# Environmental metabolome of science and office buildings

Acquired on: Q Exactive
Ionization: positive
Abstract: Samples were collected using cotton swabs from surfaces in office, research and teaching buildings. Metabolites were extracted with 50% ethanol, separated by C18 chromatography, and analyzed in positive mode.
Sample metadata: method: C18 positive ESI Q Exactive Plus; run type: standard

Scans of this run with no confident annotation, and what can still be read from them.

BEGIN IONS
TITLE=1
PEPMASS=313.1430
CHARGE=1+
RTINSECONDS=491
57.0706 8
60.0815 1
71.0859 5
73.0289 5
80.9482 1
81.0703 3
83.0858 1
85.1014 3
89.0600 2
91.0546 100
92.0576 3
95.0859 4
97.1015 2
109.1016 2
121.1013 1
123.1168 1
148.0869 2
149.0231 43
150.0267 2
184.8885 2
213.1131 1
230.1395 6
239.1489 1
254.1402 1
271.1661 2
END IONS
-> [M+H]+ of C19H20O4; a weak lead is Benzyl butyl phthalate, CCCCOC(=O)c1ccccc1C(=O)OCc1ccccc1 or something close to it. Class: Benzene and substituted derivatives. Estimated probability 0.68.
Peak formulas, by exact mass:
- 57.0706: C4H9+
- 71.0859: C5H11+
- 73.0289: C3H5O2+
- 91.0546: C7H7+
- 149.0231: C8H5O3+ (C11H16O lost)
Structure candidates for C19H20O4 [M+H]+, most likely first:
- Benzyl butyl phthalate, CCCCOC(=O)c1ccccc1C(=O)OCc1ccccc1: 0.68
- not listed: 0.32

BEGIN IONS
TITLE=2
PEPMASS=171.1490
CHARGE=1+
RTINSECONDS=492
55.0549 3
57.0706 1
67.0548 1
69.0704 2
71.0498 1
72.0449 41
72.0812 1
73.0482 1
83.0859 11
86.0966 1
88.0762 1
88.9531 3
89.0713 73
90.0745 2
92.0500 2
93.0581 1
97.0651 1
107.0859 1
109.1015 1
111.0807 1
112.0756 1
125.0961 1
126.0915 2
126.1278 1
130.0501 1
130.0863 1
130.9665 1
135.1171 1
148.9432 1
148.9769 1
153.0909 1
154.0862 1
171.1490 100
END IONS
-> [M+H]+ of C9H18N2O; a weak lead is 3-Cyclohexyl-1,1-dimethylurea, CN(C)C(=O)NC1CCCCC1 or something close to it. Estimated probability 0.56.
Peak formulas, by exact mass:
- 55.0549: C4H7+ (C5H12N2O lost)
- 72.0449: C3H6NO+ (C6H13N lost)
- 83.0859: C6H11+ (C3H8N2O lost)
- 89.0713: C3H9N2O+ (C6H10 lost)
- 171.1490: precursor
Structure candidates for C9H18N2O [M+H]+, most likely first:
- 3-Cyclohexyl-1,1-dimethylurea, CN(C)C(=O)NC1CCCCC1: 0.44
- not listed: 0.56

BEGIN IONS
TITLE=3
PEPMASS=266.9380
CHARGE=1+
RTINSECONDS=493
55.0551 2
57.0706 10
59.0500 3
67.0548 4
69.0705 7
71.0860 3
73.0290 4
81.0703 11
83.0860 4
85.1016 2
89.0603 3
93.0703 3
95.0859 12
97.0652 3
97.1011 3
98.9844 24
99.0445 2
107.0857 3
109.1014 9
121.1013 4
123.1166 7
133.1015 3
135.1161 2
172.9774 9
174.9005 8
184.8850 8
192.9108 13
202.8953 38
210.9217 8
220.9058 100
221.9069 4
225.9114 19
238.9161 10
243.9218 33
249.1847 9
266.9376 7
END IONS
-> Reads as inorganic or metal-containing ion. A better scan would help confirm this. Estimated probability 0.78.

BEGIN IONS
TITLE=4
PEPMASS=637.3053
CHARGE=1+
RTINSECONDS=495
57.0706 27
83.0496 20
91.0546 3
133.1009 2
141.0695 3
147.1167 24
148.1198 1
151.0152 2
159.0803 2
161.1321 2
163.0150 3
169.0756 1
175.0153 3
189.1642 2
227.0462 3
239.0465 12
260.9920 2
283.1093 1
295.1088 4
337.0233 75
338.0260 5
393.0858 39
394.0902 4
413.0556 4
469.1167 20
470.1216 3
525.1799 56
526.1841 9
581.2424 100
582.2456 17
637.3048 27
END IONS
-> Tentative composition C33H51O8P2+. Estimated probability 0.58.
Peak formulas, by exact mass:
- 57.0706: C4H9+
- 83.0496: C5H7O+
- 147.1167: C11H15+
- 239.0465: C11H12O4P+
- 337.0233: C11H15O8P2+
- 393.0858: C15H23O8P2+
- 469.1167: C21H27O8P2+ (C12H24 lost)
- 525.1799: C25H35O8P2+ (C8H16 lost)
- 581.2424: C29H43O8P2+ (C4H8 lost)
- 637.3048: precursor
Structure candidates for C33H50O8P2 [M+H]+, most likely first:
- CC(C)(C)c1ccc(OP2(=O)OCC3(CO2)COP(=O)(Oc2ccc(C(C)(C)C)cc2C(C)(C)C)OC3)c(C(C)(C)C)c1: 0.47
- not listed: 0.53

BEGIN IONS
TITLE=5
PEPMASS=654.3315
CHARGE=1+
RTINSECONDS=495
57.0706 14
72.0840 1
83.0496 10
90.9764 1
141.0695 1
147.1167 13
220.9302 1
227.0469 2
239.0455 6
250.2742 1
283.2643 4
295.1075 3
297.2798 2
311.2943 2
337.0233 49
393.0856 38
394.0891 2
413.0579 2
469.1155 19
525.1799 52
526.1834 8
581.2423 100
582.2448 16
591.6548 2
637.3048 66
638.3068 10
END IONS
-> [M+NH4]+ of C33H50O8P2; best candidate, uncertain: CC(C)(C)c1ccc(OP2(=O)OCC3(CO2)COP(=O)(Oc2ccc(C(C)(C)C)cc2C(C)(C)C)OC3)c(C(C)(C)C)c1. Class: Organic phosphoric acids and derivatives. Estimated probability 0.65.
Peak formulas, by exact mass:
- 57.0706: C4H9+
- 83.0496: C5H7O+
- 147.1167: C11H15+
- 239.0455: C4H17O7P2+
- 337.0233: C11H15O8P2+
- 393.0856: C15H23O8P2+
- 525.1799: C25H35O8P2+ (C8H19N lost)
- 581.2423: C29H43O8P2+ (C4H11N lost)
- 637.3048: C33H51O8P2+ (NH3 lost)
Structure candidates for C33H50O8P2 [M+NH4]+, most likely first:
- CC(C)(C)c1ccc(OP2(=O)OCC3(CO2)COP(=O)(Oc2ccc(C(C)(C)C)cc2C(C)(C)C)OC3)c(C(C)(C)C)c1: 0.65
- not listed: 0.35

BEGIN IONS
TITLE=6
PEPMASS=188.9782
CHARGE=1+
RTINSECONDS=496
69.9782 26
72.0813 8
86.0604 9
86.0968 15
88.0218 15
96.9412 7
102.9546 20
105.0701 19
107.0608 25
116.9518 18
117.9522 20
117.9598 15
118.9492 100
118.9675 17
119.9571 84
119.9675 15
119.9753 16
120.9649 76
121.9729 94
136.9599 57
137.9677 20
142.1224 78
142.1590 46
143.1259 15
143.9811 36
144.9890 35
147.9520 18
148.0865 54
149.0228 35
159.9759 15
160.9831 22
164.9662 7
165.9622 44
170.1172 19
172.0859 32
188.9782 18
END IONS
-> Reads as inorganic or metal-containing ion. A better scan would help confirm this. Estimated probability 0.78.

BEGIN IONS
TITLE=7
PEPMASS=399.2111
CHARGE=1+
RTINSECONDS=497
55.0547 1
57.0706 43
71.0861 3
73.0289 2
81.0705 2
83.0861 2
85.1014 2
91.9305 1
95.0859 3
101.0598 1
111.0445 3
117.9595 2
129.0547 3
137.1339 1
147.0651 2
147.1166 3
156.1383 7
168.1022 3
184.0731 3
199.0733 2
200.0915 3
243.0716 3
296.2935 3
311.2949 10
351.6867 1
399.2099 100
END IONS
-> Low-mass fragments fit 147.1166 C11H15+, 129.0547 C6H9O3+, 111.0445 C6H7O2+, 95.0859 C7H11+, 83.0861 C6H11+, 71.0861 C5H11+, 57.0706 C4H9+. No formula scored well. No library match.

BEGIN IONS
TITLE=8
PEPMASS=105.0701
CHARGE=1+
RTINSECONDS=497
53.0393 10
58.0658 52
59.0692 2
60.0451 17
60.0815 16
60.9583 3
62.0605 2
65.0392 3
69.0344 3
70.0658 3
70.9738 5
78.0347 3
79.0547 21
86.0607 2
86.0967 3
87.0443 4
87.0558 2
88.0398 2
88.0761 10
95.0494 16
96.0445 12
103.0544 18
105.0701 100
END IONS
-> Tentative composition C8H9+.

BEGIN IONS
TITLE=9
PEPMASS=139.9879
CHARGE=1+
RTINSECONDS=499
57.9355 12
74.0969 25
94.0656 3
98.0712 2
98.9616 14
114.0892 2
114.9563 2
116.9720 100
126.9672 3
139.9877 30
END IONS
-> Reads as inorganic or metal-containing ion. A better scan would help confirm this. Estimated probability 0.78.

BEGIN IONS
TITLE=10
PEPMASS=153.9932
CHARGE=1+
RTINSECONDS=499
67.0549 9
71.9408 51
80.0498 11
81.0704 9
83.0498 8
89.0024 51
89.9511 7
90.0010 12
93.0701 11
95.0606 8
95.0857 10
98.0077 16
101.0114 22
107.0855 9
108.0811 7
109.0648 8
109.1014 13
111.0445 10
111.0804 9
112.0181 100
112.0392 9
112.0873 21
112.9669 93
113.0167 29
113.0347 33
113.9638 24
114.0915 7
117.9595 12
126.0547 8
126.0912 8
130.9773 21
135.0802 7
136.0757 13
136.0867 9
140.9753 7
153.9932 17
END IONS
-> No formula scored well. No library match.

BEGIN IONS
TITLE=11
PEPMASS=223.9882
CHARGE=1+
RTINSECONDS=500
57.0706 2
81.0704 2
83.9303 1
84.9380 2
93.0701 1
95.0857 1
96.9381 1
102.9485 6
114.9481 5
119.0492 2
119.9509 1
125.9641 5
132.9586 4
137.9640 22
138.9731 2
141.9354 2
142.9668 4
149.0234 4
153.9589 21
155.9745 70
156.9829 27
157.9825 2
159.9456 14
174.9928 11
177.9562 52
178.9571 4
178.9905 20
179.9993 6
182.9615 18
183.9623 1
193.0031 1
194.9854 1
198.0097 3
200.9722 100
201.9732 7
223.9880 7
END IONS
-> Reads as inorganic or metal-containing ion. Estimated probability 0.80.

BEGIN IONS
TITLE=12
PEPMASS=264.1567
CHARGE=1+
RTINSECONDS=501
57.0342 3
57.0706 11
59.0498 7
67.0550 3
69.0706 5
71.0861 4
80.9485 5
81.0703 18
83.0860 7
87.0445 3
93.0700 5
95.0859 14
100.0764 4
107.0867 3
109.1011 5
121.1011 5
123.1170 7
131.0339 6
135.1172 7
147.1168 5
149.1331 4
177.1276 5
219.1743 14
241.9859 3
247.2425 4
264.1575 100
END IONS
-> Reads as siloxane background ion. A better scan would help confirm this. Estimated probability 0.93.

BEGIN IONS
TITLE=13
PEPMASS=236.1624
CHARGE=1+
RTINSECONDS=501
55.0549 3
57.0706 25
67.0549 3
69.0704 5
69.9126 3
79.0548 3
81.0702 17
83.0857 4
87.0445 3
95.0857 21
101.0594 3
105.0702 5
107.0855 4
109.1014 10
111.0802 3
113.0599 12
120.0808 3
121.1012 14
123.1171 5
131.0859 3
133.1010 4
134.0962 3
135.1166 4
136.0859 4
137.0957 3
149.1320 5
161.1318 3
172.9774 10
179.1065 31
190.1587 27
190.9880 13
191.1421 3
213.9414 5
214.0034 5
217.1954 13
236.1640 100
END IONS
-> Tentative composition C14H22NO2+. Estimated probability 0.83.
Peak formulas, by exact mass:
- 55.0549: C4H7+ (C10H15NO2 lost)
- 57.0706: C4H9+ (C10H13NO2 lost)
- 67.0549: C5H7+ (C9H15NO2 lost)
- 69.0704: C5H9+ (C9H13NO2 lost)
- 79.0548: C6H7+ (C8H15NO2 lost)
- 81.0702: C6H9+ (C8H13NO2 lost)
- 83.0857: C6H11+ (C8H11NO2 lost)
- 87.0445: C4H7O2+ (C10H15N lost)
- 95.0857: C7H11+ (C7H11NO2 lost)
- 101.0594: C5H9O2+ (C9H13N lost)
- 105.0702: C8H9+ (C6H13NO2 lost)
- 107.0855: C8H11+ (C6H11NO2 lost)
- 109.1014: C8H13+ (C6H9NO2 lost)
- 111.0802: C7H11O+ (C7H11NO lost)
- 113.0599: C6H9O2+ (C8H13N lost)
- 120.0808: C8H10N+ (C6H12O2 lost)
- 121.1012: C9H13+ (C5H9NO2 lost)
- 123.1171: C9H15+ (C5H7NO2 lost)
- 131.0859: C10H11+ (C4H11NO2 lost)
- 133.1010: C10H13+ (C4H9NO2 lost)
- 134.0962: C9H12N+ (C5H10O2 lost)
- 135.1166: C10H15+ (C4H7NO2 lost)
- 137.0957: C9H13O+ (C5H9NO lost)
- 149.1320: C11H17+ (C3H5NO2 lost)
- 161.1318: C12H17+ (C2H5NO2 lost)
- 179.1065: C11H15O2+ (C3H7N lost)
- 190.1587: C13H20N+ (CH2O2 lost)
- 236.1640: precursor

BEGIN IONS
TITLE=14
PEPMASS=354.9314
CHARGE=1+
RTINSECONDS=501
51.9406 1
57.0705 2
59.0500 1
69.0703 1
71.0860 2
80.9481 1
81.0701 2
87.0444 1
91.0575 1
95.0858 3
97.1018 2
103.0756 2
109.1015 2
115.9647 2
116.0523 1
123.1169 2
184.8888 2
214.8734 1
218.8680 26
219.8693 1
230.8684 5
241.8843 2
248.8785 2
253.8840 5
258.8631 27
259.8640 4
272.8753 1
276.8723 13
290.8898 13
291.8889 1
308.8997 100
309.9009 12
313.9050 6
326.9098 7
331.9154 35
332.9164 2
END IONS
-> Reads as inorganic or metal-containing ion. Estimated probability 0.80.

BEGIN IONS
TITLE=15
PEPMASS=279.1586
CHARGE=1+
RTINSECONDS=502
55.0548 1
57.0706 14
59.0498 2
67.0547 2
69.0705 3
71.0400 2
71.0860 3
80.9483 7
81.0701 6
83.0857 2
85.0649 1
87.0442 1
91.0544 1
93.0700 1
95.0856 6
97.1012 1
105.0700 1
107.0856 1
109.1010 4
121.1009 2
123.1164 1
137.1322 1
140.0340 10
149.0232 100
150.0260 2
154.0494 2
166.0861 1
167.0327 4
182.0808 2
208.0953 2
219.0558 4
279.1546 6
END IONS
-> [M+H]+ of C16H22O4; a weak lead is Dibutyl phthalate, CCCCOC(=O)c1ccccc1C(=O)OCCCC or something close to it. Estimated probability 0.65.
Peak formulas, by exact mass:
- 57.0706: C4H9+
- 81.0701: C6H9+ (C10H14O4 lost)
- 95.0856: C7H11+ (C9H12O4 lost)
- 109.1010: C8H13+ (C8H10O4 lost)
- 149.0232: C8H5O3+ (C8H18O lost)
Structure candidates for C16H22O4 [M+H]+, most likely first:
- Dibutyl phthalate, CCCCOC(=O)c1ccccc1C(=O)OCCCC: 0.65
- Diisobutyl phthalate, CC(C)COC(=O)c1ccccc1C(=O)OCC(C)C: 0.08
- not listed: 0.27
